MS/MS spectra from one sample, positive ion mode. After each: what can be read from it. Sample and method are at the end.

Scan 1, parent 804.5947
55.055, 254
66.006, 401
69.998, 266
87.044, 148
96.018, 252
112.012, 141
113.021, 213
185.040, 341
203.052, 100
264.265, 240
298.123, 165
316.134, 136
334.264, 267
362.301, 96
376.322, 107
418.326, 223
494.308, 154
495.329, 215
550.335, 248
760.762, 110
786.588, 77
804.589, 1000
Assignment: Fragments with one fitting formula: 87.044 C4H7O2+, 55.055 C4H7+. RT = 10.8 min

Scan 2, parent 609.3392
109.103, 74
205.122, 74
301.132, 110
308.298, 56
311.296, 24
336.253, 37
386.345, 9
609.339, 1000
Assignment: Ion formula probably C34H50NaO8+. This scan alone may not settle the call. RT = 10.9 min

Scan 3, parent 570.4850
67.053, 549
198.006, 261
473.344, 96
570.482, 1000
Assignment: Ion formula probably C35H65NNaO3+. Another ion of the same compound would help confirm this. RT = 10.8 min

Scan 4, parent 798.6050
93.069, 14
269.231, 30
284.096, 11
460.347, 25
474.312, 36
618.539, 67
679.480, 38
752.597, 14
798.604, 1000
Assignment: Precursor loses CH2O2 to 752.597, C6H12O6 to 618.539. RT = 10.8 min

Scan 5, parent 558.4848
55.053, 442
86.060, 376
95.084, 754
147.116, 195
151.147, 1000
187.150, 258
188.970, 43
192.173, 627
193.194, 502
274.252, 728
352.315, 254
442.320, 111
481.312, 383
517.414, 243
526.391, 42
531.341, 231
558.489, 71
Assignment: Fragments with one fitting formula: 147.116 C11H15+, 86.060 C4H8NO+. RT = 11.0 min

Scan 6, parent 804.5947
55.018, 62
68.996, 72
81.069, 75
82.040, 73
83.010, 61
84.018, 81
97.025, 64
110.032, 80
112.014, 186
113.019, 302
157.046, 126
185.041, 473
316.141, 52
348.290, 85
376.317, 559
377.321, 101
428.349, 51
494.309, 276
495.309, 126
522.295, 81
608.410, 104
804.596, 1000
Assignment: Fragments with one fitting formula: 81.069 C6H9+, 55.018 C3H3O+. RT = 11.0 min

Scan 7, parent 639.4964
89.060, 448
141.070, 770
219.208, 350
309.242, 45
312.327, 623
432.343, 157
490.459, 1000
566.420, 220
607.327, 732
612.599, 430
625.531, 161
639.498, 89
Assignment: Fragments with one fitting formula: 141.070 C11H9+, 89.060 C4H9O2+. RT = 10.9 min

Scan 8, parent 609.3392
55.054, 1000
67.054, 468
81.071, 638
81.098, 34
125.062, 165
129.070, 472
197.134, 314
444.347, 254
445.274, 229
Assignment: [M+Na]+ of C34H50O8; best candidate, uncertain: Cc1cc(CCC(=O)OCCOCCOCCOC(=O)CCc2cc(C)c(O)c(C(C)(C)C)c2)cc(C(C)(C)C)c1O. Likely class: Benzene and substituted derivatives. Another ion of the same compound would help confirm this. (p = 0.61). RT = 10.9 min.
Peak assignments: m/z 129.070 C10H9+ | m/z 81.071 C6H9+ | m/z 67.054 C5H7+ | m/z 55.054 C4H7+

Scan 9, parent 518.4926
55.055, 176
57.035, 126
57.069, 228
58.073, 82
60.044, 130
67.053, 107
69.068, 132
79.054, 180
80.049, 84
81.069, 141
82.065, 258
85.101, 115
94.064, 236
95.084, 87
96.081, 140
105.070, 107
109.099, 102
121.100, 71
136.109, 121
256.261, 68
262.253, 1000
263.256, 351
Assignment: Ion C34H64NO2+, likely [M+H-H2O]+ of C34H65NO3; structure open. This scan alone may not settle the call. (p = 0.70). RT = 10.9 min.
Peak assignments: m/z 262.253 C18H32N+ | m/z 105.070 C8H9+ | m/z 96.081 C6H10N+ | m/z 85.101 C6H13+ | m/z 82.065 C5H8N+ | m/z 80.049 C5H6N+ | m/z 79.054 C6H7+ | m/z 60.044 C2H6NO+ | m/z 57.069 C4H9+

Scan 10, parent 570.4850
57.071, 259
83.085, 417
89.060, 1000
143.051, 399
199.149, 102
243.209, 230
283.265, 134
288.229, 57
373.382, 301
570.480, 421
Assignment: Fragments with one fitting formula: 89.060 C4H9O2+, 83.085 C6H11+, 57.071 C4H9+. RT = 10.8 min

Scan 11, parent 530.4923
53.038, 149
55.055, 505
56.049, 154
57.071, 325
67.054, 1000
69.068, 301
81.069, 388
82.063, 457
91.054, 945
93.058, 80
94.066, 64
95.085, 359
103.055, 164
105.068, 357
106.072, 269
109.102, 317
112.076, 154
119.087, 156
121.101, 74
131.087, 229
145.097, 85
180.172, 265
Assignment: Ion formula probably C35H64NO2+. This scan alone may not settle the call. (p = 0.87). RT = 10.8 min.
Peak assignments: m/z 121.101 C9H13+ | m/z 112.076 C6H10NO+ | m/z 103.055 C8H7+ | m/z 95.085 C7H11+ | m/z 94.066 C6H8N+ | m/z 91.054 C7H7+ | m/z 67.054 C5H7+ | m/z 57.071 C4H9+ | m/z 56.049 C3H6N+ | m/z 55.055 C4H7+ | m/z 53.038 C4H5+

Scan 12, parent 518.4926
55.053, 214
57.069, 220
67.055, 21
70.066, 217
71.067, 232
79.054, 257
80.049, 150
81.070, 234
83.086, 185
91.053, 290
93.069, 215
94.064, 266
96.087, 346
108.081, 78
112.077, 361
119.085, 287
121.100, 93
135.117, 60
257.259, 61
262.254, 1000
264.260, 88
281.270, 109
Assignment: Ion C34H64NO2+, likely [M+H-H2O]+ of C34H65NO3; structure open. (p = 0.74). RT = 11.0 min.
Peak assignments: m/z 262.254 C18H32N+ | m/z 135.117 C10H15+ | m/z 121.100 C9H13+ | m/z 119.085 C9H11+ | m/z 112.077 C6H10NO+ | m/z 108.081 C7H10N+ | m/z 94.064 C6H8N+ | m/z 91.053 C7H7+ | m/z 81.070 C6H9+ | m/z 80.049 C5H6N+ | m/z 79.054 C6H7+ | m/z 70.066 C4H8N+ | m/z 57.069 C4H9+

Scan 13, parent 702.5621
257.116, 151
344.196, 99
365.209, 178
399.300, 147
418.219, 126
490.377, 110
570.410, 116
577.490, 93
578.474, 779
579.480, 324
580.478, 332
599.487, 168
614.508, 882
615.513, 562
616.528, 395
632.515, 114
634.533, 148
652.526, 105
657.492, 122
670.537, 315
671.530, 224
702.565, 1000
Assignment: Precursor loses CH4O to 670.537. RT = 11.0 min

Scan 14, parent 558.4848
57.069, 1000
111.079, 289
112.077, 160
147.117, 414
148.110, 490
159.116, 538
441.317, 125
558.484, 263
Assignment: Fragments with one fitting formula: 159.116 C12H15+, 147.117 C11H15+, 57.069 C4H9+. RT = 11.0 min

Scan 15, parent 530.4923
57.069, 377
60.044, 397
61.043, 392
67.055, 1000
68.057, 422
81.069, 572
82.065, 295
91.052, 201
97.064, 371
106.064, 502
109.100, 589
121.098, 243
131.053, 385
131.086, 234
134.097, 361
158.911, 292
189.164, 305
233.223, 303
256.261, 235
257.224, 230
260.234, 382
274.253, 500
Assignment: Ion formula probably C35H64NO2+. This scan alone may not settle the call. (p = 0.87). RT = 10.8 min.
Peak assignments: m/z 274.253 C19H32N+ | m/z 189.164 C14H21+ | m/z 134.097 C9H12N+ | m/z 131.086 C10H11+ | m/z 109.100 C8H13+ | m/z 106.064 C7H8N+ | m/z 97.064 C6H9O+ | m/z 82.065 C5H8N+ | m/z 81.069 C6H9+ | m/z 67.055 C5H7+ | m/z 60.044 C2H6NO+ | m/z 57.069 C4H9+

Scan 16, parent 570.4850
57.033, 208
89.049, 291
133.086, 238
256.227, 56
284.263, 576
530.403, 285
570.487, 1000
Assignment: Ion formula probably C35H65NNaO3+. Another ion of the same compound would help confirm this. RT = 10.8 min

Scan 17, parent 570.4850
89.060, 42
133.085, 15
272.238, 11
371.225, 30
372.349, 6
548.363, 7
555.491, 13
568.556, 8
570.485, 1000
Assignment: A weak lead: Cer 35:3;O2, C35H65NO3, [M+Na]+. Another ion of the same compound would help confirm this. (p = 0.64). RT = 10.8 min.
Peak assignments: m/z 570.485 C35H65NNaO3+ precursor | m/z 272.238 C19H30N+

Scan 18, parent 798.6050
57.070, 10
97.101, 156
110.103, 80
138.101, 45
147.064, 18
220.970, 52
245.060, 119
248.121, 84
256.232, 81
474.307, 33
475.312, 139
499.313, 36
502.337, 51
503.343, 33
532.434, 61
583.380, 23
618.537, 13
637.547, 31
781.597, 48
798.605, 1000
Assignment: Fragments with one fitting formula: 97.101 C7H13+, 57.070 C4H9+. RT = 10.8 min

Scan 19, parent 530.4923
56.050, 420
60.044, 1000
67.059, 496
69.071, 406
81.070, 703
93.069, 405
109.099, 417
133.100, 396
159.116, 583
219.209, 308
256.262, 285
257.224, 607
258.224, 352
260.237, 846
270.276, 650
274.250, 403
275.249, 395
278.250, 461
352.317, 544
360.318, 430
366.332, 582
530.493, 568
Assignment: Ion formula probably C35H64NO2+. RT = 10.8 min

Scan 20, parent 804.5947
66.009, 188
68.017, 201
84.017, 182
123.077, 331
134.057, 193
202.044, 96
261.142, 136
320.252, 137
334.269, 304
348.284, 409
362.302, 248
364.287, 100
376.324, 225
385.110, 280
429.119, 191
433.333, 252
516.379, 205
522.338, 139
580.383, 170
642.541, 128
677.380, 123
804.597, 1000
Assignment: Precursor loses C6H10O5 to 642.541. RT = 10.9 min

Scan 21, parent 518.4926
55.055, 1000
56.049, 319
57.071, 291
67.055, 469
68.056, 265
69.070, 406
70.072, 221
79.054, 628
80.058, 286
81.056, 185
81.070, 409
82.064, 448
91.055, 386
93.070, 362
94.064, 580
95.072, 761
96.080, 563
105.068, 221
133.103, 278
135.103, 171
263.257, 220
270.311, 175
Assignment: Ion C34H64NO2+, likely [M+H-H2O]+ of C34H65NO3; structure open. This scan alone may not settle the call. (p = 0.70). RT = 11.0 min.
Peak assignments: m/z 96.080 C6H10N+ | m/z 94.064 C6H8N+ | m/z 93.070 C7H9+ | m/z 91.055 C7H7+ | m/z 82.064 C5H8N+ | m/z 81.070 C6H9+ | m/z 79.054 C6H7+ | m/z 69.070 C5H9+ | m/z 67.055 C5H7+ | m/z 57.071 C4H9+ | m/z 56.049 C3H6N+ | m/z 55.055 C4H7+

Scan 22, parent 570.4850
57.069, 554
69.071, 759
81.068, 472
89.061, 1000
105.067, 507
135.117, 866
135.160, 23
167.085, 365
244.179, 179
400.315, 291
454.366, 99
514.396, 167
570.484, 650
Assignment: Fragments with one fitting formula: 135.117 C10H15+, 57.069 C4H9+. RT = 10.9 min

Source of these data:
Organism or sample type: Tunicata
Mass spectrometer: 6545 Q-TOF LC/MS
Preparation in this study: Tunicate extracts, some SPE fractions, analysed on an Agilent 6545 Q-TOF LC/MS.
Method: Agilent 6545 Q-TOF LC/MS
Material: tunicate
Project: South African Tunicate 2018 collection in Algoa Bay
